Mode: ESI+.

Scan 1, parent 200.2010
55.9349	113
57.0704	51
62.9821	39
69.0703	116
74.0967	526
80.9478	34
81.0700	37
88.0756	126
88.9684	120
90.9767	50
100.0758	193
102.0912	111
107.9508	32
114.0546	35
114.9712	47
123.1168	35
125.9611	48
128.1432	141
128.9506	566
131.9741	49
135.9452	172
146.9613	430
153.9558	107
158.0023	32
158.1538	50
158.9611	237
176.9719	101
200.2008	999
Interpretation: Ion C12H26NO+, likely [M+H]+ of C12H25NO; structure open. Elutes at 237 s.

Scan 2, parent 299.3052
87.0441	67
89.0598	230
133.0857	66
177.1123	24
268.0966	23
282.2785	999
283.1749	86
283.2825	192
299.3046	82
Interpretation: Ion C18H39N2O+, likely [M+H]+ of C18H38N2O; structure open. (p = 0.84). Elutes at 239 s.
Possible structures for C18H38N2O [M+H]+ (probability): N-(2-aminoethyl)hexadecanamide, CCCCCCCCCCCCCCCC(=O)NCCN, p=27%; CCCCCCCCCCCCCCC(=O)NCCCN (in silico), p=8%; not listed, p=65%
Assigned peaks: 282.2785: C18H36NO+ loss of NH3; 299.3046: precursor

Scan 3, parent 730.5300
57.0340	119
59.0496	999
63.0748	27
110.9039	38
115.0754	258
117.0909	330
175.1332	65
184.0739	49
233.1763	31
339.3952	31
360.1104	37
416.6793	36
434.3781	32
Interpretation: Best ion formula, uncertain: C36H76NO13+. (p = 0.67). Elutes at 239 s.
Possible structures for C36H72O13 [M+NH4]+ (probability): CC(O)COC(C)COC(C)COC(C)COC(C)COC(C)COC(C)COC(C)COC(C)COC(C)COC(C)COCC1CO1 (in silico), p=12%; not listed, p=88%
Assigned peaks: 57.0340: C3H5O+; 59.0496: C3H7O+; 115.0754: C6H11O2+; 117.0909: C6H13O2+; 175.1332: C9H19O3+

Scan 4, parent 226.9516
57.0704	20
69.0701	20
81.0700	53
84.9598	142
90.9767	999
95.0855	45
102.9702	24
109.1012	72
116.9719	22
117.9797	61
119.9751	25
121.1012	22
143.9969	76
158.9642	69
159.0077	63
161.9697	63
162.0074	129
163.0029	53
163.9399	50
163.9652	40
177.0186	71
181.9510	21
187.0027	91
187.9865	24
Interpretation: Probably not a sample metabolite as such: salt cluster ion, C3HO4F3Na3+. (p = 0.94). Elutes at 240 s.

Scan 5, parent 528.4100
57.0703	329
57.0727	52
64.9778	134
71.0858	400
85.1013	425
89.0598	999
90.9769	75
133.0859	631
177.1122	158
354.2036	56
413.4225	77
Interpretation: Tentatively CCCCCCCCCCOCCOCCOCCOCCOCCOCCOCCOCCO or a related isomer (C26H54O9, [M+NH4]+). Class: Organooxygen compounds. (p = 0.69). Elutes at 240 s.
Possible structures for C26H54O9 [M+NH4]+ (probability): CCCCCCCCCCOCCOCCOCCOCCOCCOCCOCCOCCO, p=69%; not listed, p=31%
Assigned peaks: 57.0703: C4H9+; 71.0858: C5H11+; 85.1013: C6H13+; 89.0598: C4H9O2+; 133.0859: C6H13O3+; 177.1122: C8H17O4+

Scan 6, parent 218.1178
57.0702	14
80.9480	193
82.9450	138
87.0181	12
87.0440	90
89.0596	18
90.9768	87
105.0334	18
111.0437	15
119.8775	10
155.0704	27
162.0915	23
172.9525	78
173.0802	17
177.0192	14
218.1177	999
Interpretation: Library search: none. No confident formula. By mass alone: 87.0440 C4H7O2+, 57.0702 C4H9+. Elutes at 240 s.

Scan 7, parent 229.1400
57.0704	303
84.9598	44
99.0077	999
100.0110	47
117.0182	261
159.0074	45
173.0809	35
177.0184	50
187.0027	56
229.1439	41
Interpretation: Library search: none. No confident formula. By mass alone: 57.0704 C4H9+. Elutes at 240 s.

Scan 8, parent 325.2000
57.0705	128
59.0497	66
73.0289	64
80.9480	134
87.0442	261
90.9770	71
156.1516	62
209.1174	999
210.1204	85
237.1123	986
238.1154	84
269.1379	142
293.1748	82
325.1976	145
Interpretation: Ion C18H29O5+, likely [M+H]+ of C18H28O5; structure open. This scan alone may not settle the call. (p = 0.76). Elutes at 241 s.
Assigned peaks: 57.0705: C4H9+; 59.0497: C3H7O+; 73.0289: C3H5O2+; 87.0442: C4H7O2+; 209.1174: C12H17O3+; 237.1123: C13H17O4+ loss of C5H12O; 269.1379: C14H21O5+ loss of C4H8; 293.1748: C17H25O4+ loss of CH4O; 325.1976: precursor

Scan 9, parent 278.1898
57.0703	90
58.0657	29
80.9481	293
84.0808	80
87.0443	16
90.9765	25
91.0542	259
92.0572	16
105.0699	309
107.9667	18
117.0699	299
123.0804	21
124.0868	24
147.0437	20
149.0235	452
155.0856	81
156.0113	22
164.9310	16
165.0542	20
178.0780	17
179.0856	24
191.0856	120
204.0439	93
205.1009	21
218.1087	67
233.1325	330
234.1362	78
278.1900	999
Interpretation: The ion is C20H24N+. Class: Dibenzocycloheptenes. (p = 1.00). Elutes at 241 s.
Assigned peaks: 57.0703: C4H9+; 58.0657: C3H8N+; 84.0808: C5H10N+; 91.0542: C7H7+; 105.0699: C8H9+; 117.0699: C9H9+; 155.0856: C12H11+; 179.0856: C14H11+ loss of C6H13N; 191.0856: C15H11+ loss of C5H13N; 205.1009: C16H13+ loss of C4H11N; 218.1087: C17H14+•; 233.1325: C18H17+ loss of C2H7N; 278.1900: precursor

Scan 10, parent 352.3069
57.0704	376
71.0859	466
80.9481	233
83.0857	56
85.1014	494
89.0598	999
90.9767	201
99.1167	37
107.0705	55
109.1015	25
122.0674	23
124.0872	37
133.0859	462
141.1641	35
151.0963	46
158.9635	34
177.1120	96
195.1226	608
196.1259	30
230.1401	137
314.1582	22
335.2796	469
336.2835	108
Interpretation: Tentatively 2-[2-[2-(2-decoxyethoxy)ethoxy]ethoxy]ethanol, CCCCCCCCCCOCCOCCOCCOCCO or a related isomer (C18H38O5, [M+NH4]+). Class: Organooxygen compounds. (p = 0.62). Elutes at 241 s.
Possible structures for C18H38O5 [M+NH4]+ (probability): 2-[2-[2-(2-decoxyethoxy)ethoxy]ethoxy]ethanol, CCCCCCCCCCOCCOCCOCCOCCO, p=62%; 2-[2-[2-[2-(8-methylnonoxy)ethoxy]ethoxy]ethoxy]ethanol, CC(C)CCCCCCCOCCOCCOCCOCCO, p=7%; not listed, p=31%
Assigned peaks: 57.0704: C4H9+; 71.0859: C5H11+; 83.0857: C6H11+; 85.1014: C6H13+; 107.0705: C4H11O3+; 151.0963: C6H15O4+; 195.1226: C8H19O5+; 335.2796: C18H39O5+ loss of NH3

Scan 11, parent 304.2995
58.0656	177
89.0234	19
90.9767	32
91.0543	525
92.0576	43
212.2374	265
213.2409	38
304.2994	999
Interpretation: Tentatively Benzododecinium, CCCCCCCCCCCC[N+](C)(C)Cc1ccccc1 or a related isomer (C21H38N, [M]+). Class: Benzene and substituted derivatives. (p = 0.54). Elutes at 242 s.
Possible structures for C21H38N [M]+ (probability): Benzododecinium, CCCCCCCCCCCC[N+](C)(C)Cc1ccccc1, p=54%; not listed, p=46%
Assigned peaks: 58.0656: C3H8N+; 91.0543: C7H7+; 212.2374: C14H30N+ loss of C7H8; 304.2994: precursor

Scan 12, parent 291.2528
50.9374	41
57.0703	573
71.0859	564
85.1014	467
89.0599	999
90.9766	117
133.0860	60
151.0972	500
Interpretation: Likely 2-[2-(2-decoxyethoxy)ethoxy]ethanol, CCCCCCCCCCOCCOCCOCCO or a close isomer (C16H34O4, [M+H]+). Class: Organooxygen compounds. (p = 0.74). Elutes at 242 s.
Possible structures for C16H34O4 [M+H]+ (probability): 2-[2-(2-decoxyethoxy)ethoxy]ethanol, CCCCCCCCCCOCCOCCOCCO, p=74%; not listed, p=26%
Assigned peaks: 57.0703: C4H9+; 71.0859: C5H11+; 85.1014: C6H13+; 151.0972: C6H15O4+

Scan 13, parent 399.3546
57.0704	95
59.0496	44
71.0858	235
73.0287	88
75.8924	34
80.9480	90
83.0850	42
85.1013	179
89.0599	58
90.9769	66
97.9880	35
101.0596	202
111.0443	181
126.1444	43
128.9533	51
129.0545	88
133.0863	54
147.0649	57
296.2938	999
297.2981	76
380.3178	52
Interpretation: Likely pendecamaine, CCCCCCCCCCCCCCCC(=O)NCCC[N+](C)(C)CC(=O)[O-] or a close isomer (C23H46N2O3, [M+H]+). Class: Carboxylic acids and derivatives. (p = 0.80). Elutes at 243 s.
Possible structures for C23H46N2O3 [M+H]+ (probability): pendecamaine, CCCCCCCCCCCCCCCC(=O)NCCC[N+](C)(C)CC(=O)[O-], p=80%; not listed, p=20%
Assigned peaks: 57.0704: C4H9+; 59.0496: C3H7O+; 71.0858: C5H11+; 73.0287: C3H5O2+; 83.0850: C6H11+; 85.1013: C6H13+; 101.0596: C5H9O2+; 111.0443: C6H7O2+; 129.0545: C6H9O3+; 296.2938: C19H38NO+

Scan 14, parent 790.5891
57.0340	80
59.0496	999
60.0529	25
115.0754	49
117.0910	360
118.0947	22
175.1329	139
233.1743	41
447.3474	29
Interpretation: [M+NH4]+ of C39H80O14, probably CC(O)COC(C)COC(C)COC(C)COC(C)COC(C)COC(C)COC(C)COC(C)COC(C)COC(C)COC(C)COC(C)CO. Class: Organooxygen compounds. (p = 0.77). Elutes at 243 s.
Possible structures for C39H80O14 [M+NH4]+ (probability): CC(O)COC(C)COC(C)COC(C)COC(C)COC(C)COC(C)COC(C)COC(C)COC(C)COC(C)COC(C)COC(C)CO, p=77%; not listed, p=23%
Assigned peaks: 57.0340: C3H5O+; 59.0496: C3H7O+; 115.0754: C6H11O2+; 117.0910: C6H13O2+; 175.1329: C9H19O3+; 233.1743: C12H25O4+

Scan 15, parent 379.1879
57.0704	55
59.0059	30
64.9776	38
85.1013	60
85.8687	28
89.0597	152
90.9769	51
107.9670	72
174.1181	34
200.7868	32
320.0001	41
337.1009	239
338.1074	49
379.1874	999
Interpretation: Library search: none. No confident formula. By mass alone: 89.0597 C4H9O2+, 85.1013 C6H13+, 57.0704 C4H9+. Elutes at 243 s.

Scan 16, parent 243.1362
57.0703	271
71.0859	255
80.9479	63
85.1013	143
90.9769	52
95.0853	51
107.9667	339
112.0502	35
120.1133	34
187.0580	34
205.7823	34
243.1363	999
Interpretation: The ion is C14H20NaO2+. This ion alone may not settle the call. (p = 0.98). Elutes at 244 s.
Assigned peaks: 57.0703: C4H9+; 71.0859: C5H11+; 85.1013: C6H13+; 95.0853: C7H11+; 243.1363: precursor

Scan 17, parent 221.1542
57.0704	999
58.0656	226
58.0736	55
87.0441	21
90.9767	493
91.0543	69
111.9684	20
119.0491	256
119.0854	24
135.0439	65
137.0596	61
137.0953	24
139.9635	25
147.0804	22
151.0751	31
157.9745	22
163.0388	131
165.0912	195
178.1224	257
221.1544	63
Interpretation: [M+H]+ of C14H20O2, probably 2,6-Di-tert-butyl-1,4-benzoquinone, CC(C)(C)C1=CC(=O)C=C(C(C)(C)C)C1=O. (p = 0.83). Elutes at 244 s.
Possible structures for C14H20O2 [M+H]+ (probability): 2,6-Di-tert-butyl-1,4-benzoquinone, CC(C)(C)C1=CC(=O)C=C(C(C)(C)C)C1=O, p=83%; CC(C)(C)C1=CC(=O)C(C(C)(C)C)=CC1=O, p=7%; not listed, p=10%
Assigned peaks: 57.0704: C4H9+; 91.0543: C7H7+; 119.0491: C8H7O+; 135.0439: C8H7O2+ loss of C6H14; 137.0596: C8H9O2+ loss of C6H12; 165.0912: C10H13O2+ loss of C4H8; 221.1544: precursor

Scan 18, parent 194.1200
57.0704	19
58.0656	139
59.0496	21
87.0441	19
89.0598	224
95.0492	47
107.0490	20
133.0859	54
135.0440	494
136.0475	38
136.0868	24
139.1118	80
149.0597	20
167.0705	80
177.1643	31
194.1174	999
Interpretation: Ion C11H16NO2+, likely [M+H]+ of C11H15NO2; structure open. (p = 0.80). Elutes at 245 s.
Possible structures for C11H15NO2 [M+H]+ (probability): Butyl 4-aminobenzoate, CCCCOC(=O)c1ccc(N)cc1, p=20%; pentyl pyridine-4-carboxylate, CCCCCOC(=O)c1ccncc1, p=4%; not listed, p=76%
Assigned peaks: 58.0656: C3H8N+; 59.0496: C3H7O+; 95.0492: C6H7O+ loss of C5H9NO; 135.0440: C8H7O2+ loss of C3H9N; 139.1118: C9H15O+ loss of C2HNO; 149.0597: C9H9O2+ loss of C2H7N; 194.1174: precursor

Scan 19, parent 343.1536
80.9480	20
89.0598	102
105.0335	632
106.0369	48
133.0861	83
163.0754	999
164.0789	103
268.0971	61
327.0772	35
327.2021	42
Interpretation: [M+H]+ of C20H22O5; best candidate, uncertain: Di(propylene glycol) dibenzoate, CC(COCC(C)OC(=O)c1ccccc1)OC(=O)c1ccccc1. Class: Benzene and substituted derivatives. (p = 0.60). Elutes at 247 s.
Possible structures for C20H22O5 [M+H]+ (probability): Di(propylene glycol) dibenzoate, CC(COCC(C)OC(=O)c1ccccc1)OC(=O)c1ccccc1, p=60%; 2-(2-benzoyloxypropoxy)propyl benzoate, CC(COC(=O)c1ccccc1)OCC(C)OC(=O)c1ccccc1, p=11%; 3-(3-benzoyloxypropoxy)propyl benzoate, O=C(OCCCOCCCOC(=O)c1ccccc1)c1ccccc1, p=10%; 2-(1-benzoyloxypropan-2-yloxy)propyl benzoate, CC(COC(=O)c1ccccc1)OC(C)COC(=O)c1ccccc1, p=9%; not listed, p=10%
Assigned peaks: 105.0335: C7H5O+; 163.0754: C10H11O2+

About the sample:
Source: Homo sapiens
Acquired on: Q Exactive
Run type: standard
Extract: ethanol-water (9:1)
Method: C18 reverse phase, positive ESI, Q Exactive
Tags: SEED, untargeted metabolomics, fecal
